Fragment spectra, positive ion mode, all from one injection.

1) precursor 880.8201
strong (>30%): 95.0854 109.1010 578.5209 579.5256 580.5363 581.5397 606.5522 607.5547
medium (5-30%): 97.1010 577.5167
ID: Small ions: 109.1010 C8H13+, 97.1010 C7H13+, 95.0854 C7H11+. Formula: undetermined. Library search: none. It comes off at 72.1 min.

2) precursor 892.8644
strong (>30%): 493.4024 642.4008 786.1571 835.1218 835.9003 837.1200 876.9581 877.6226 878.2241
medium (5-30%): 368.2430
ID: Ion formula probably C57H114NO5+. A better scan would help confirm this. Much of the strong signal is not assigned to this ion. It comes off at 72.2 min.

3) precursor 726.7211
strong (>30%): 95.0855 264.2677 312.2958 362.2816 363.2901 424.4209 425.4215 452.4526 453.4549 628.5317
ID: Ion formula probably C46H94NO4+. What was isolated is the M+2 isotope of that ion. It comes off at 72.0 min.

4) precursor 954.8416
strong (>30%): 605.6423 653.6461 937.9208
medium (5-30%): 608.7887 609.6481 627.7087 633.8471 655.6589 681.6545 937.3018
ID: The ion is C61H112NO6+. A better scan would help confirm this. It comes off at 72.0 min.

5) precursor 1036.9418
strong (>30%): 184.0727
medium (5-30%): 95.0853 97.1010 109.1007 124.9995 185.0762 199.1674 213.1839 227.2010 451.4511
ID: Small ions: 109.1007 C8H13+, 97.1010 C7H13+, 95.0853 C7H11+. Formula: undetermined. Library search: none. It comes off at 72.1 min.

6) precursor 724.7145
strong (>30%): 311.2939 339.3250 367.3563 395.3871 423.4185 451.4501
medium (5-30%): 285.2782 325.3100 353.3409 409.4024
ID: Tentatively 2-hexadecanoyloxytetradecyl hexadecanoate, CCCCCCCCCCCCCCCC(=O)OCC(CCCCCCCCCCCC)OC(=O)CCCCCCCCCCCCCCC or a related isomer (C46H90O4, [M+NH4]+). It comes off at 72.0 min.
Fragment ions: 451.4501 = C30H59O2+; 423.4185 = C28H55O2+; 409.4024 = C27H53O2+; 395.3871 = C26H51O2+; 367.3563 = C24H47O2+; 353.3409 = C23H45O2+; 339.3250 = C22H43O2+; 325.3100 = C21H41O2+; 311.2939 = C20H39O2+; 285.2782 = C18H37O2+

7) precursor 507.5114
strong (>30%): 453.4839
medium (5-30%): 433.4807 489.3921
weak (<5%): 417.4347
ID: Ion formula probably C34H67O2+. A better scan would help confirm this. It comes off at 71.9 min.

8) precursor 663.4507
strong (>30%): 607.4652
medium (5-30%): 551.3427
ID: [M+H]+ of C42H63O4P, probably Tris(2,4-di-tert-butylphenyl)phosphate, CC(C)(C)c1ccc(OP(=O)(Oc2ccc(C(C)(C)C)cc2C(C)(C)C)Oc2ccc(C(C)(C)C)cc2C(C)(C)C)c(C(C)(C)C)c1. A better scan would help confirm this. It comes off at 71.9 min.
Candidates for C42H63O4P [M+H]+, with the chance of each: Tris(2,4-di-tert-butylphenyl)phosphate, CC(C)(C)c1ccc(OP(=O)(Oc2ccc(C(C)(C)C)cc2C(C)(C)C)Oc2ccc(C(C)(C)C)cc2C(C)(C)C)c(C(C)(C)C)c1 0.79; tris(3,5-ditert-butylphenyl) phosphate, CC(C)(C)c1cc(OP(=O)(Oc2cc(C(C)(C)C)cc(C(C)(C)C)c2)Oc2cc(C(C)(C)C)cc(C(C)(C)C)c2)cc(C(C)(C)C)c1 0.03; something else 0.18

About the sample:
Organism or sample type: Mus musculus
Instrument: LTQ Orbitrap Velos
Material: brain cortex
Extract: MPLEx chloroform/methanol, lipid phase
Strain: C57BL/6J
Time: 6 days
Method: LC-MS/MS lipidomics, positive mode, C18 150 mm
Treatment: West Nile virus E218A mutant
Study: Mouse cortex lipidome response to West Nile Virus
Tags: omics, lipidomics, WNV
